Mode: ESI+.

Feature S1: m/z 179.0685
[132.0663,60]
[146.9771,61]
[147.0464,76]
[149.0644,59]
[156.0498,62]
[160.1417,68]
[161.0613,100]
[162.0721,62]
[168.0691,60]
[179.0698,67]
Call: By mass alone: 132.0663 C5H10NO3+. RT = 134 s

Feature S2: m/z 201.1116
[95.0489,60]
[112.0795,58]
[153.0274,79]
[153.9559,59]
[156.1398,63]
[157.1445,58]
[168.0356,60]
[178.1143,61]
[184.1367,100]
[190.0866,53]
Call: Ion formula probably C10H17O4+. Much of the strong signal is not assigned to this ion. RT = 134 s

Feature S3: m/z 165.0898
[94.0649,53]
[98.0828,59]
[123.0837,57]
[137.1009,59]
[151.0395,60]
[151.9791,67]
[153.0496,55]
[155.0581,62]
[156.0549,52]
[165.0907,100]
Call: By mass alone: 94.0649 C6H8N+. RT = 135 s

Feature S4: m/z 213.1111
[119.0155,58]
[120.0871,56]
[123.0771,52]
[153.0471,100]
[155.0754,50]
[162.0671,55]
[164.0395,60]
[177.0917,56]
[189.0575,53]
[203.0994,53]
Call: Ion formula probably C11H17O4+. This scan alone may not settle the call. Much of the strong signal is not assigned to this ion. RT = 137 s

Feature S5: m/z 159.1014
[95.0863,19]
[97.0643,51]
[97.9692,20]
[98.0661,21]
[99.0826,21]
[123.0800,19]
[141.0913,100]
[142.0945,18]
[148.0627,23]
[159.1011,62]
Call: C8H15O3+; most likely C8H14O3 as [M+H]+. No structure assigned. RT = 139 s.
Peaks: 95.0863 C7H11+ (CH2O2 + H2O lost); 97.0643 C6H9O+ (C2H6O2 lost); 123.0800 C8H11O+ (2 H2O lost); 141.0913 C8H13O2+ (H2O lost); 159.1011 C8H15O3+ (precursor)

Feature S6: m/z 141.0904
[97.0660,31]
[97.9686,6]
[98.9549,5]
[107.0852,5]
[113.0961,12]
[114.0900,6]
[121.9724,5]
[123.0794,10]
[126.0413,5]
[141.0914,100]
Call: Ion formula C8H13O2+; adduct and structure open. RT = 140 s

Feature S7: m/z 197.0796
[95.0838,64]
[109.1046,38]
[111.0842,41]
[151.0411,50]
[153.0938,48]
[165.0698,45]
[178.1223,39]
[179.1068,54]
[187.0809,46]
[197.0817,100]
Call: Ion formula probably C10H13O4+. This scan alone may not settle the call. Much of the strong signal is not assigned to this ion. RT = 141 s

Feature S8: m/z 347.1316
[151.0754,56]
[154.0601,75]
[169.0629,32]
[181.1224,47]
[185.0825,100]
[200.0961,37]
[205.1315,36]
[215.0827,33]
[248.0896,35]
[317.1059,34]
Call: Ion formula probably C15H23O9+. This scan alone may not settle the call. Much of the strong signal is not assigned to this ion. RT = 141 s

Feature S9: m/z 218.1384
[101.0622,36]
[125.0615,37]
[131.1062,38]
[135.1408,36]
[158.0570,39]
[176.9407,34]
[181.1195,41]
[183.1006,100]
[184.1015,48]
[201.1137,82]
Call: Ion formula C10H20NO4+; adduct and structure open. Much of the strong signal is not assigned to this ion. RT = 145 s

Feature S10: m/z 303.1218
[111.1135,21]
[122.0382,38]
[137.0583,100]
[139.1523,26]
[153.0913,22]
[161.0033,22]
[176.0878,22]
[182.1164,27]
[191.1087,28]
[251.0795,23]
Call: Ion formula probably C17H19O5+. This scan alone may not settle the call. Much of the strong signal is not assigned to this ion. RT = 147 s

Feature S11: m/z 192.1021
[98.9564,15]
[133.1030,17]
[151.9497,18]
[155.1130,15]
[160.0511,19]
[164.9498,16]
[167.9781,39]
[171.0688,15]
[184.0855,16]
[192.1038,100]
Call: Unassigned. RT = 148 s

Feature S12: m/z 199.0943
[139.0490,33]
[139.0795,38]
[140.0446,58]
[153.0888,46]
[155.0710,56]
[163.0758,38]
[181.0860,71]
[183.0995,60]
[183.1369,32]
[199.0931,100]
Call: Losses from the precursor: CH2O2 to 153.0888. By mass alone: 155.0710 C8H11O3+, 140.0446 C5H6N3O2+. RT = 149 s

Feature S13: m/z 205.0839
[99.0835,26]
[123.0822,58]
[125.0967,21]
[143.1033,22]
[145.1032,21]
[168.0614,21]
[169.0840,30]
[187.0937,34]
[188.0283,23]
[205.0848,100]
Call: Ion formula probably C10H14NaO3+. This scan alone may not settle the call. Much of the strong signal is not assigned to this ion. RT = 150 s

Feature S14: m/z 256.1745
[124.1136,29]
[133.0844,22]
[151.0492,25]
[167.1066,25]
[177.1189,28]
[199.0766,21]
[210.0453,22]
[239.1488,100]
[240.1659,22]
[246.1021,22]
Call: Losses from the precursor: NH3 to 239.1488. RT = 151 s

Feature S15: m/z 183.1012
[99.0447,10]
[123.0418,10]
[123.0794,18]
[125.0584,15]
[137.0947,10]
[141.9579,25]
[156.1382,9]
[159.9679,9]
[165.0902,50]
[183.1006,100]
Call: Ion formula C10H15O3+; adduct and structure open. RT = 153 s

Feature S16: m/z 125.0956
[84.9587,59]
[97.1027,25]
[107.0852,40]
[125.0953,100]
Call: Ion formula probably C8H13O+. This scan alone may not settle the call. RT = 153 s

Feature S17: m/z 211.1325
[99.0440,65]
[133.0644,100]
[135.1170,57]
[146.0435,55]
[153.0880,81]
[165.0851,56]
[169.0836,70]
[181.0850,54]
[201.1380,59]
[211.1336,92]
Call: Ion formula probably C12H19O3+. Much of the strong signal is not assigned to this ion. RT = 154 s

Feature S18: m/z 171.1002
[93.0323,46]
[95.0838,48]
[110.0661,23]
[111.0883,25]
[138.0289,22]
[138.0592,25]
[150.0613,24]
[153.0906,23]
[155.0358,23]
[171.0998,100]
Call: Losses from the precursor: H2O to 153.0906. RT = 155 s

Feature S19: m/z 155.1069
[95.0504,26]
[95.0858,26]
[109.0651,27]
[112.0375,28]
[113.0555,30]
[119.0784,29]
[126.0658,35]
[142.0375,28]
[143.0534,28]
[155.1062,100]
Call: Ion formula C9H15O2+; adduct and structure open. Much of the strong signal is not assigned to this ion. RT = 155 s

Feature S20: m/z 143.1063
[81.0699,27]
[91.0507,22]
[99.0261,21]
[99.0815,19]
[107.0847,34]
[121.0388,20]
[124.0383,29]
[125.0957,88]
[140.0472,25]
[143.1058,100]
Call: C8H15O2+; most likely C8H14O2 as [M+H]+. No structure assigned. RT = 155 s

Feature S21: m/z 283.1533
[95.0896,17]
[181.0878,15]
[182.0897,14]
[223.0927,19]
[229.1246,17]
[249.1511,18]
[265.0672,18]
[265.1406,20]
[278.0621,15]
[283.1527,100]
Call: Ion formula probably C15H23O5+. This scan alone may not settle the call. Much of the strong signal is not assigned to this ion. RT = 156 s

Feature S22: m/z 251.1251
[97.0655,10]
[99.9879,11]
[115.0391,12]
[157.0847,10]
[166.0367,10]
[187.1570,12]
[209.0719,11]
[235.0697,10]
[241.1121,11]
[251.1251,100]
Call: Ion formula probably C12H20NaO4+. This scan alone may not settle the call. RT = 159 s

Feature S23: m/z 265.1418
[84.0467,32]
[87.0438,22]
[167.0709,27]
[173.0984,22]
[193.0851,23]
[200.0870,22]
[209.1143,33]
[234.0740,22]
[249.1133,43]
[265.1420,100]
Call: Ion formula probably C15H21O4+. This scan alone may not settle the call. Much of the strong signal is not assigned to this ion. RT = 159 s

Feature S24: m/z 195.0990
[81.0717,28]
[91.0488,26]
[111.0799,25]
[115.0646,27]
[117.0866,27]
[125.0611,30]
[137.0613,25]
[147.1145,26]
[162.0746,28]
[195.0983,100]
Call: No confident match or formula. RT = 160 s

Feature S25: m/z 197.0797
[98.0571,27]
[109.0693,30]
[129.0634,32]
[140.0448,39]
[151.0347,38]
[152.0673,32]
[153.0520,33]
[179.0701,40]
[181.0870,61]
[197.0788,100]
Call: Losses from the precursor: H2O to 179.0701. By mass alone: 140.0448 C5H6N3O2+. RT = 162 s

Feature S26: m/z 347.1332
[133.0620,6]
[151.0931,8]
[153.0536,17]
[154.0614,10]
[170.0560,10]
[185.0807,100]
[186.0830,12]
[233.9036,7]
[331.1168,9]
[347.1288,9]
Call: C15H23O9+; most likely C15H22O9 as [M+H]+. No structure assigned. RT = 169 s.
Peaks: 153.0536 C8H9O3+; 185.0807 C9H13O4+

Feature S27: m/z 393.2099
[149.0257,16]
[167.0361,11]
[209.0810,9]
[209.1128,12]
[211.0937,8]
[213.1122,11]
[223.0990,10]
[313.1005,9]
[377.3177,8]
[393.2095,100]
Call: Ion formula probably C16H34NaO9+. This ion alone may not settle the call. RT = 175 s

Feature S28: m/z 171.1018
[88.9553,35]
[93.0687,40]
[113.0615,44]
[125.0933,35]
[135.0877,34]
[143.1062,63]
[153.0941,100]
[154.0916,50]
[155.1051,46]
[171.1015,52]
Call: C9H15O3+; most likely C9H14O3 as [M+H]+. No structure assigned. Much of the strong signal is not assigned to this ion. RT = 176 s

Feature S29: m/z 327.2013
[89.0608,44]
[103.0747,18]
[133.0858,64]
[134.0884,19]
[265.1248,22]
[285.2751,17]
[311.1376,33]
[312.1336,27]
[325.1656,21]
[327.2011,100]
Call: Tentatively heptaethylene glycol, OCCOCCOCCOCCOCCOCCOCCO (C14H30O8, [M+H]+). RT = 178 s

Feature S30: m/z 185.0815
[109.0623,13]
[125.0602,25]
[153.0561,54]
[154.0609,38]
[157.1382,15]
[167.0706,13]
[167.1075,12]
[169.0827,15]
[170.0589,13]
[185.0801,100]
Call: Ion formula C9H13O4+; adduct and structure open. This scan alone may not settle the call. RT = 178 s

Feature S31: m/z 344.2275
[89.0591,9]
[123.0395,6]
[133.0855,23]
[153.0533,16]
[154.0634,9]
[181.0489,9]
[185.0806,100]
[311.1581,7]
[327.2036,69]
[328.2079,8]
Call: [M+NH4]+ of C14H30O8, probably heptaethylene glycol, OCCOCCOCCOCCOCCOCCOCCO. Likely class: Organooxygen compounds. RT = 179 s.
Peaks: 89.0591 C4H9O2+ (*CCOCCO); 133.0855 C6H13O3+ (*CCOCCOCCO); 185.0806 C9H13O4+; 327.2036 C14H31O8+ (NH3 lost)
Chance of each structure for C14H30O8 [M+NH4]+: heptaethylene glycol, OCCOCCOCCOCCOCCOCCOCCO 0.85; other 0.15

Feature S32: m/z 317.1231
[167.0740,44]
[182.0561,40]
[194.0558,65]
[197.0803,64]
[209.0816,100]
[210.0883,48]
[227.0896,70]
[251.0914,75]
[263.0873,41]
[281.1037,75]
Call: Ion formula probably C14H21O8+. RT = 179 s

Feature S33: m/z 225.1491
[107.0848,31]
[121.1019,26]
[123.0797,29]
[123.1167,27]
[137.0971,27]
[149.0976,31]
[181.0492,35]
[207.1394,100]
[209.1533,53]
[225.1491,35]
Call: C13H21O3+; most likely C13H20O3 as [M+H]+. No structure assigned. RT = 185 s

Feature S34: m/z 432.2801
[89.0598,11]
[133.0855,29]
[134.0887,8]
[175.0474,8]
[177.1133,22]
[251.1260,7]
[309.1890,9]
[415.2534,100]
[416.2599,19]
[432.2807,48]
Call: Ion formula probably C18H42NO10+. The call may need more than this one scan. RT = 185 s.
Peaks: 89.0598 C4H9O2+; 133.0855 C6H13O3+; 177.1133 C8H17O4+; 415.2534 C18H39O10+ (NH3 lost); 432.2807 C18H42NO10+ (precursor)
Chance of each structure for C18H38O10 [M+NH4]+: Nonaethylene glycol, OCCOCCOCCOCCOCCOCCOCCOCCOCCO 0.41; other 0.59

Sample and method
Organism or sample type: Homo sapiens
MS platform: maXis
Sample: material: house floor surface swab
Project: Amazon urbanization skin and environmental samples
